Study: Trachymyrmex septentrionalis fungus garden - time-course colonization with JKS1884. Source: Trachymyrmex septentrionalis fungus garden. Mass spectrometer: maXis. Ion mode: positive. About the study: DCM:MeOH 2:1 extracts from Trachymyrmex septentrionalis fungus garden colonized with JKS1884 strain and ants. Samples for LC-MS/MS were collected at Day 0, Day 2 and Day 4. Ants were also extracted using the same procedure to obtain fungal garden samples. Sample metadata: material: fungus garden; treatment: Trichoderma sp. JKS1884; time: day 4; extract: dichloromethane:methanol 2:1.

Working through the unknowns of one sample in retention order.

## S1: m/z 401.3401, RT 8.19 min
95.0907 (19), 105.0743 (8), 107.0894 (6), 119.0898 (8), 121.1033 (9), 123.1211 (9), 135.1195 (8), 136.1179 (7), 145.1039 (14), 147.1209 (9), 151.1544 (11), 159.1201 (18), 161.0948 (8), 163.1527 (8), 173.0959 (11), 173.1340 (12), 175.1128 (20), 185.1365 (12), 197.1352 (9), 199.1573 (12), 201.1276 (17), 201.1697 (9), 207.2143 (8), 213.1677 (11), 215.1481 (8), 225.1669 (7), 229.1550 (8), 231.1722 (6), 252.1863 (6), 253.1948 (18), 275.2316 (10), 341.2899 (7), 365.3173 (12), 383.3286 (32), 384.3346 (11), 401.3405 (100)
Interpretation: The ion is C27H45O2+.

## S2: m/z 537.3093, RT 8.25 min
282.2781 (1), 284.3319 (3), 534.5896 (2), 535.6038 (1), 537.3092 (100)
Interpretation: Tentative composition C31H47NaO4P+. Another ion of the same compound would help confirm this.

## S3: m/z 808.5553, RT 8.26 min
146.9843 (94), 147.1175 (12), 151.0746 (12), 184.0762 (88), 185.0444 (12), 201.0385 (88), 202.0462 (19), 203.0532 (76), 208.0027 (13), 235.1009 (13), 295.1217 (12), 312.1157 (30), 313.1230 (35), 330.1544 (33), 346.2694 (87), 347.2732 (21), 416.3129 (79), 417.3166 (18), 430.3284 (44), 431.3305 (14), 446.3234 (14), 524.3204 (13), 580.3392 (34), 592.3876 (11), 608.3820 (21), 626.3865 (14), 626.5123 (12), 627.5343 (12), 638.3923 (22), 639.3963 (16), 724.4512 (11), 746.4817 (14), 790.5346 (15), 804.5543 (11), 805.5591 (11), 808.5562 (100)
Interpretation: Low-mass fragments fit 147.1175 C11H15+.

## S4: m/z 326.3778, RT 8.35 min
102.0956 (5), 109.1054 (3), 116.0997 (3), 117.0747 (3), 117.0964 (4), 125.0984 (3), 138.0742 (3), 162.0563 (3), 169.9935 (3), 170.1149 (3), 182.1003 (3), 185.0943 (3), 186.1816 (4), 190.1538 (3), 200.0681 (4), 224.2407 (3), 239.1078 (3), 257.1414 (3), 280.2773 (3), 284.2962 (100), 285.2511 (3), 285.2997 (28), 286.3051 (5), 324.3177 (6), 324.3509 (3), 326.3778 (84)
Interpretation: The ion is C22H48N+. A better scan would help confirm this.

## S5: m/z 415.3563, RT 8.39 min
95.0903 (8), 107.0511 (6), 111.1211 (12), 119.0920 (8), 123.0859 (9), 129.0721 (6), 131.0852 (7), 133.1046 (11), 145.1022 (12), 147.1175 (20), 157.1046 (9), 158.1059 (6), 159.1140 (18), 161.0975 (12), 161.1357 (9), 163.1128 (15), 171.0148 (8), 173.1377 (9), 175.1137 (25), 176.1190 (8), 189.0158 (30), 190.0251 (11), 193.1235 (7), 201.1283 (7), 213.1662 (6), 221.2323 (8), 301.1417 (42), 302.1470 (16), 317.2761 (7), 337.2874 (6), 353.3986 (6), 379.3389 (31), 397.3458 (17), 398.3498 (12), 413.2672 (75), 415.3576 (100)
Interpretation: Tentative composition C28H47O2+.

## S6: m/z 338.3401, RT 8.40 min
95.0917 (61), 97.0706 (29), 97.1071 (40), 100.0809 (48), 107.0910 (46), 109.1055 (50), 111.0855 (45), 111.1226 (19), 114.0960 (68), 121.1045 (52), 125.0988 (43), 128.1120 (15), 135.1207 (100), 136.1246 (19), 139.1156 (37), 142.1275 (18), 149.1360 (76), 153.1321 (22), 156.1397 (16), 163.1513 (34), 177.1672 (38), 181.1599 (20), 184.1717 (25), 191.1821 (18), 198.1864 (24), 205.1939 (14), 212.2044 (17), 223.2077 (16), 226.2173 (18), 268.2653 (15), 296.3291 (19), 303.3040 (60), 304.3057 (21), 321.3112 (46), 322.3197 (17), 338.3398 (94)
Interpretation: Losses from the precursor: H2O + NH3 to 303.3040.

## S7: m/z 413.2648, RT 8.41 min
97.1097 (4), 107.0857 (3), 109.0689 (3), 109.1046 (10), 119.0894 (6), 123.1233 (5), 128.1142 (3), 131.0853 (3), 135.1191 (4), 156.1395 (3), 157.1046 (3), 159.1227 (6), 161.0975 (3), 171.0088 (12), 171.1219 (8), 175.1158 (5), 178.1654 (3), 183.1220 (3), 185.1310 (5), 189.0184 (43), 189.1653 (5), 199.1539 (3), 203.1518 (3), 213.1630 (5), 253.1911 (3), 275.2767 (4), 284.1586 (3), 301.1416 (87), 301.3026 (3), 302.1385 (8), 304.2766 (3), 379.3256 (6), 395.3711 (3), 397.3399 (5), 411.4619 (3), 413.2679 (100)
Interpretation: [M+Na]+ of C24H38O4; a weak lead is Dioctyl Phthalate, CCCCCCCCOC(=O)c1ccccc1C(=O)OCCCCCCCC or something close to it. Likely class: Benzene and substituted derivatives.
Chance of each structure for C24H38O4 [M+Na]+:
- Dioctyl Phthalate, CCCCCCCCOC(=O)c1ccccc1C(=O)OCCCCCCCC, p=0.57
- Diisooctyl phthalate, CC(C)CCCCCOC(=O)c1ccccc1C(=O)OCCCCCC(C)C, p=0.12
- something else, p=0.31
Peak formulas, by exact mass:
- m/z 413.2679 C24H38NaO4+ (precursor)
- m/z 301.1416 C16H22NaO4+ (loss of C8H16)
- m/z 189.1653 C14H21+

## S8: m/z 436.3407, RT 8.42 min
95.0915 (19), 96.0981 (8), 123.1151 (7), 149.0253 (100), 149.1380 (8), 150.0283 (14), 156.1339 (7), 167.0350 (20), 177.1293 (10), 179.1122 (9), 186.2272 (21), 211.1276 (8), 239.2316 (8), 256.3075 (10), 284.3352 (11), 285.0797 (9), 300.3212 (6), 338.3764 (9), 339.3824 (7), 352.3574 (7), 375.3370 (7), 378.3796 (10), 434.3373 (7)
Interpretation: The ion is C26H46NO4+.

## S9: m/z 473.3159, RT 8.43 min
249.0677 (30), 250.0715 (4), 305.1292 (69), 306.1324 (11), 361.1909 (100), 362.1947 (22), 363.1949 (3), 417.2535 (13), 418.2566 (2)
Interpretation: Ranked ion formulas (unconfirmed): C31H41N2O2+ 0.31.

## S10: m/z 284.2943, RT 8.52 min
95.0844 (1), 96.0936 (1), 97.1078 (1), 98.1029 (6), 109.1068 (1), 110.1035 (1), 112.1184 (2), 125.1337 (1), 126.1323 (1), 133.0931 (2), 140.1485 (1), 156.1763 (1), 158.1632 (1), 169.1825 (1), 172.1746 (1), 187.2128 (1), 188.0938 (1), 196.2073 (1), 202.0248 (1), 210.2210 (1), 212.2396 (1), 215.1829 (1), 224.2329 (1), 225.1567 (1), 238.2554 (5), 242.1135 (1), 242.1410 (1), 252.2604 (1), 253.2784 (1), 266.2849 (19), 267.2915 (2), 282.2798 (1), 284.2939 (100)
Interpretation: Losses from the precursor: H2O to 266.2849, C2H6O to 238.2554. Ranked ion formulas (unconfirmed): C18H38NO+ 0.92. Top candidate: [M+H]+ of C18H37NO. If C18H38NO+: fragments: 266.2849 C18H36N+, 238.2554 C16H32N+, 212.2396 C14H30N+, 196.2073 C13H26N+, 156.1763 C10H22N+, 125.1337 C9H17+.

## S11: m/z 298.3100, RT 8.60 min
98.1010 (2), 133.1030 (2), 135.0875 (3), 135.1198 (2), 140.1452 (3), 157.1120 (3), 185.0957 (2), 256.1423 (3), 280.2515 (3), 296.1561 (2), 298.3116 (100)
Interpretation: Likely formula C19H39NO ([M+H]+, ion C19H40NO+).

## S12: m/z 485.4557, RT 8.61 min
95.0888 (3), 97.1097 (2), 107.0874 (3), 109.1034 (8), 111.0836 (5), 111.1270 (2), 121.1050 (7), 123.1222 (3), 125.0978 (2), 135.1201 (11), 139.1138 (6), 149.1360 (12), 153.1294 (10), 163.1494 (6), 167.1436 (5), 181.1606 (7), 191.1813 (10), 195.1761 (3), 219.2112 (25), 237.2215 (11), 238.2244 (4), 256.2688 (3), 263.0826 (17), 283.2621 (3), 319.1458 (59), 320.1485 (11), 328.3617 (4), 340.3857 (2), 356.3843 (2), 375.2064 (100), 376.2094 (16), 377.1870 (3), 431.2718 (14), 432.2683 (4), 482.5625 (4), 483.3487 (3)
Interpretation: Likely formula C30H60O4 ([M+H]+, ion C30H61O4+). Some main peaks are unassigned, so the spectrum may be mixed.

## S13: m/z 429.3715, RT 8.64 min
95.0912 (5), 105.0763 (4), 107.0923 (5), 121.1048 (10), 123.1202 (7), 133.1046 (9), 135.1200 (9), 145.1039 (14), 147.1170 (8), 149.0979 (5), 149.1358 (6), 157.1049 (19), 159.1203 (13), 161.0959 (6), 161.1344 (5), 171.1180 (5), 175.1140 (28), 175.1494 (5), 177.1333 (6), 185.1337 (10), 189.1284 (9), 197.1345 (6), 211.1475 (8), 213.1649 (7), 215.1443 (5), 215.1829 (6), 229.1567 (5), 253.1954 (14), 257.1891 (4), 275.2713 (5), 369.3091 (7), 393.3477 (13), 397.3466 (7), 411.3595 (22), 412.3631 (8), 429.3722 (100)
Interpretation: The ion is C29H49O2+.

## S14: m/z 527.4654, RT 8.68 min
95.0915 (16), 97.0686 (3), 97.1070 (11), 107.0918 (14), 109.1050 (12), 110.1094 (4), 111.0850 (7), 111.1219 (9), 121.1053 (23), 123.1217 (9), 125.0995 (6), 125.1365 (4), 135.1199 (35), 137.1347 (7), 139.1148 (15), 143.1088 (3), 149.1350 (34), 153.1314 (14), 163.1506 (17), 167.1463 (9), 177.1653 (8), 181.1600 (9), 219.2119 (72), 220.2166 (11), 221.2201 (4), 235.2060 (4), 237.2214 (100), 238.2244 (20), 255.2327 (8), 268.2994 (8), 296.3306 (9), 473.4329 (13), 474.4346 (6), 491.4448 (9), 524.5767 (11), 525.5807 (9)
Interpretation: Tentative composition C32H63O5+. A better scan would help confirm this. Some main peaks are unassigned, so the spectrum may be mixed.

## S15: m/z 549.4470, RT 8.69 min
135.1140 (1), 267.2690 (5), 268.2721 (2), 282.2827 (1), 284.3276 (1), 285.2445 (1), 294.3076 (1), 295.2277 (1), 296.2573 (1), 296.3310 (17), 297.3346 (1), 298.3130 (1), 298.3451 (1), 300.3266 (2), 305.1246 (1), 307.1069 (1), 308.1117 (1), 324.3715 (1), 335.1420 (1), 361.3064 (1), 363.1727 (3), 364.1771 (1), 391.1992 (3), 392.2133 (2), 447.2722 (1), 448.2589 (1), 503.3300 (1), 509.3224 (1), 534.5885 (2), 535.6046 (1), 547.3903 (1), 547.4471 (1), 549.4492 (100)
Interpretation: The ion is C32H62NaO5+. Another ion of the same compound would help confirm this.

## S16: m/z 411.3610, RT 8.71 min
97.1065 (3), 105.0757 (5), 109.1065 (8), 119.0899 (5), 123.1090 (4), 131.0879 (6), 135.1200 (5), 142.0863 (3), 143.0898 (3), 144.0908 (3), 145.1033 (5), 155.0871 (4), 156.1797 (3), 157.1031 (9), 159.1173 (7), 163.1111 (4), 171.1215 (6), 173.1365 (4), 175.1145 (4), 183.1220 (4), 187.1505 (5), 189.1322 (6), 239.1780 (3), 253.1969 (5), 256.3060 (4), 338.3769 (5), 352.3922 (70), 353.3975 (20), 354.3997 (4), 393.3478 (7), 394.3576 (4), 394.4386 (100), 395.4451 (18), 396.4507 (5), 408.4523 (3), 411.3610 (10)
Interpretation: Tentative composition C29H47O+. A better scan would help confirm this. Some main peaks are unassigned, so the spectrum may be mixed.
